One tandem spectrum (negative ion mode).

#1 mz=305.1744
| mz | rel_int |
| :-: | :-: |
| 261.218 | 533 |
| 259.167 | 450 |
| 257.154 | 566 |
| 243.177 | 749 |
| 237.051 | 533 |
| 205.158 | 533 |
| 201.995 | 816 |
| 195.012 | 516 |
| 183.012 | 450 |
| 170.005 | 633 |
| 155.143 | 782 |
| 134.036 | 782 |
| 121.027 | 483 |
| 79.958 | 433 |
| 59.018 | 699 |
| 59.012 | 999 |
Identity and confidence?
Ion formula probably C18H25O4-. Some main peaks are unassigned, so the spectrum may be mixed.
